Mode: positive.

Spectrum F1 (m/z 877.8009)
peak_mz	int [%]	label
578.6143	100
860.7711	51
604.6273	51
577.5815	49
579.6640	40
580.6124	35
576.4797	31	C36H64O5+•
603.6206	29	C40H79N2O+
605.6725	27	C41H85N2+
606.7180	27
552.5710	15
575.5088	9	C37H67O4+
859.6589	9
581.8178	8
591.6851	8	C42H87+
842.8525	6
550.4889	6
582.5931	5
571.6320	5
592.7113	5
554.6201	5
573.5579	5	C34H73N2O4+
ID: Best ion formula, uncertain: C54H105N2O6+. This scan alone may not settle the call. Confidence 0.72. Retention time: 28.1 min.

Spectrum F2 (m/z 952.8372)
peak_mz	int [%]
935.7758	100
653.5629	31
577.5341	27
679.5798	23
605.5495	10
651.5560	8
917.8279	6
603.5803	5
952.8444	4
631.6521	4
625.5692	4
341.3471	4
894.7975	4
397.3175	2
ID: Composition C61H110NO6+; not identified further. Some main peaks are unassigned, so the spectrum may be mixed. Retention time: 28.1 min.

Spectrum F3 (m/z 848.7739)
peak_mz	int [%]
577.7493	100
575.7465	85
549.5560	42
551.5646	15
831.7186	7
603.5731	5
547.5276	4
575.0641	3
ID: Best ion formula, uncertain: C53H102NO6+. Retention time: 27.9 min.

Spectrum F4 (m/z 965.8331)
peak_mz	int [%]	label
906.8167	100	C59H106N2O4+•
905.8454	54
948.8886	37
880.7504	26
618.7060	25
619.6080	25
907.9182	22
947.9466	14
930.8798	10
894.0886	8
575.9808	8
797.8537	8
547.7114	7
683.8183	7
922.3323	7
599.3265	5
947.2368	5
597.7132	5
620.5013	4
611.7798	4
294.3345	4
922.9563	4
ID: Best ion formula, uncertain: C61H109N2O6+. Another ion of the same compound would help confirm this. Confidence 0.62. Retention time: 27.7 min.

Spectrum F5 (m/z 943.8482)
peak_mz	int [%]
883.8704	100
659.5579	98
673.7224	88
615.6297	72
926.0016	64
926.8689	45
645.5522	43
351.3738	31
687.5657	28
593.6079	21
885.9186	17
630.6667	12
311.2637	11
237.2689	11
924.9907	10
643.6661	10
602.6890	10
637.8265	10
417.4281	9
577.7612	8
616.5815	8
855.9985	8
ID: Best ion formula, uncertain: C59H111N2O6+. Another ion of the same compound would help confirm this. Retention time: 28.2 min.

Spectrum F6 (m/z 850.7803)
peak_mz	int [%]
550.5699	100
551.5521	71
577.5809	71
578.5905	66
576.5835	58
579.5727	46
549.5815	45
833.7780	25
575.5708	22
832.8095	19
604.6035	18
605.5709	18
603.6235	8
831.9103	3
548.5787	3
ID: Best ion formula, uncertain: C53H102NO6+. The selected precursor is its M+2 isotope peak. Confidence 0.59. Retention time: 27.8 min.

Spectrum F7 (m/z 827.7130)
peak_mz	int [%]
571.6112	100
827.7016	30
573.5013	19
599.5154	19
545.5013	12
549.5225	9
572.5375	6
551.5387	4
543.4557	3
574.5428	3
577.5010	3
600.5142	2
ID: Best ion formula, uncertain: C51H96NaO6+. This scan alone may not settle the call. Retention time: 27.9 min.

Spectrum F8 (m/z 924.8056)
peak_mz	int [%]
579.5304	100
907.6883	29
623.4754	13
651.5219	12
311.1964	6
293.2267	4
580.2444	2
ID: Best ion formula, uncertain: C59H106NO6+. Retention time: 28.0 min.

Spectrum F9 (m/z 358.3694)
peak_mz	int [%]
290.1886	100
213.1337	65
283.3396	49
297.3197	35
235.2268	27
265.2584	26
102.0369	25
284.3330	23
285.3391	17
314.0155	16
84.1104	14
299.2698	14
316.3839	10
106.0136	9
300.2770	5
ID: Best ion formula, uncertain: C22H48NO2+. Some main peaks are unassigned, so the spectrum may be mixed. Retention time: 27.9 min.

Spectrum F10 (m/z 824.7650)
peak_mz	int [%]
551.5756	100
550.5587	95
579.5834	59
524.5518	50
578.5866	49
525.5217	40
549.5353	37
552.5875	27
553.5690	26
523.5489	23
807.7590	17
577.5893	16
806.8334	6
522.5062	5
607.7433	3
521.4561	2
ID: Best ion formula, uncertain: C51H100NO6+. The selected precursor is its M+2 isotope peak. Retention time: 27.8 min.

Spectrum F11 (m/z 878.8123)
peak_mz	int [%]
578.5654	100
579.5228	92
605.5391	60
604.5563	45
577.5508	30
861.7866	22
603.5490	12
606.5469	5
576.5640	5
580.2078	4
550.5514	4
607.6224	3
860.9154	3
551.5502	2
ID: Best ion formula, uncertain: C55H106NO6+. The selected precursor is its M+2 isotope peak. Confidence 0.58. Retention time: 28.3 min.

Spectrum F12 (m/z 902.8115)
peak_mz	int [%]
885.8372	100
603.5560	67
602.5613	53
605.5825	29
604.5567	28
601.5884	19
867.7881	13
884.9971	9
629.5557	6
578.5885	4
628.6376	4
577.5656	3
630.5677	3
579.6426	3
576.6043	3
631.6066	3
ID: Best ion formula, uncertain: C57H106NO6+. The selected precursor is its M+2 isotope peak. Retention time: 27.9 min.

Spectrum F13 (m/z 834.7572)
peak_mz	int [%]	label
834.7591	100	C52H100NO6+ (precursor)
570.5508	24	C35H72NO4+
592.5329	24	C37H70NO4+
523.4751	9	C33H63O4+
545.4574	7
593.5360	6
571.5543	6
225.2228	3	C15H29O+
524.4791	2
92.8629	2
546.4611	2
272.2984	2
569.5451	1
591.5274	1
95.0879	1
109.1038	1
123.1198	1
ID: Best ion formula, uncertain: C52H100NO6+. This scan alone may not settle the call. Confidence 0.77. Retention time: 27.8 min.

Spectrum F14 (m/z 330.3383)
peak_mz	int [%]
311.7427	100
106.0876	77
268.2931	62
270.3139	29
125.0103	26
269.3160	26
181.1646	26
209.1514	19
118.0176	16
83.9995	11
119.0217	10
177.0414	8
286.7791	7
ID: Composition C20H44NO2+; not identified further. Some main peaks are unassigned, so the spectrum may be mixed. Retention time: 28.2 min.

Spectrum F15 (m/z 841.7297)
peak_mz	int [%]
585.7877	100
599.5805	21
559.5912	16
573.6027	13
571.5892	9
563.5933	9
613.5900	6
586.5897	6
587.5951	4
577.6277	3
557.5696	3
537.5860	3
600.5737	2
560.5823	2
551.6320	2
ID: Composition C52H98NaO6+; not identified further. This scan alone may not settle the call. Some main peaks are unassigned, so the spectrum may be mixed. Retention time: 28.1 min.

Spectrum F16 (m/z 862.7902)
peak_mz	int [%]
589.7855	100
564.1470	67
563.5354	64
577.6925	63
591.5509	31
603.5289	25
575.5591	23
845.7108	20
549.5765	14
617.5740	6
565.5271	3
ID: Best ion formula, uncertain: C54H104NO6+. Retention time: 28.0 min.

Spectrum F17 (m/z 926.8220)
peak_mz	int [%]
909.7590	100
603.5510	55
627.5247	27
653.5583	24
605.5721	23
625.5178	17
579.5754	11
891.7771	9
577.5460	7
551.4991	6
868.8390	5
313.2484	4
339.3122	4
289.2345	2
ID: Best ion formula, uncertain: C59H108NO6+. Retention time: 28.1 min.

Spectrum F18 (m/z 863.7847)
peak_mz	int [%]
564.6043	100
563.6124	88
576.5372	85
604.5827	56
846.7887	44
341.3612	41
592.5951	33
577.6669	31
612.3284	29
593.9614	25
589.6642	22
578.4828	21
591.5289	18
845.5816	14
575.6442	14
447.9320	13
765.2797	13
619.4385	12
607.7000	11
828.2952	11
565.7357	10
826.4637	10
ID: Best ion formula, uncertain: C53H103N2O6+. Another ion of the same compound would help confirm this. Retention time: 27.9 min.

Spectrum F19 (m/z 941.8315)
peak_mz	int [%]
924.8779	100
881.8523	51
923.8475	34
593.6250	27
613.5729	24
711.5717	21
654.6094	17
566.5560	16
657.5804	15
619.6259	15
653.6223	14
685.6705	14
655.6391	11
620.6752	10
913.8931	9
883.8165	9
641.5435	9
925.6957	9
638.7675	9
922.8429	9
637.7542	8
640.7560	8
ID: Best ion formula, uncertain: C59H109N2O6+. Another ion of the same compound would help confirm this. Retention time: 27.9 min.

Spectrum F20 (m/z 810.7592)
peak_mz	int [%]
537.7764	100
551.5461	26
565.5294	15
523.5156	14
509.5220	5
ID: Composition C50H100NO6+; not identified further. Some main peaks are unassigned, so the spectrum may be mixed. Retention time: 28.1 min.

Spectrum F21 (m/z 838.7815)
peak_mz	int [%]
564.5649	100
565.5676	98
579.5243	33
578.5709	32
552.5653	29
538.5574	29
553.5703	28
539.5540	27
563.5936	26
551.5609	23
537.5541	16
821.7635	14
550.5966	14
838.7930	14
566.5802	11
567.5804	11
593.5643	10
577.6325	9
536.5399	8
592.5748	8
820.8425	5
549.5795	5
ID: Best ion formula, uncertain: C52H102NO6+. The selected precursor is its M+2 isotope peak. Retention time: 28.1 min.

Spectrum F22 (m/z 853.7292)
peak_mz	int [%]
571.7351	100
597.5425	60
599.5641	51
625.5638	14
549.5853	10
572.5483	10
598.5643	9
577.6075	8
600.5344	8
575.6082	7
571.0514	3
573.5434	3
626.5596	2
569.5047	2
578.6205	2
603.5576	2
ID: Composition C53H98NaO6+; not identified further. This scan alone may not settle the call. Retention time: 27.9 min.

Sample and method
Species: Homo sapiens
Acquired on: LTQ Orbitrap Velos
This injection: time: 48 h; material: cells; treatment: viral protein NSP13 plasmid; strain: HEK293T
Project: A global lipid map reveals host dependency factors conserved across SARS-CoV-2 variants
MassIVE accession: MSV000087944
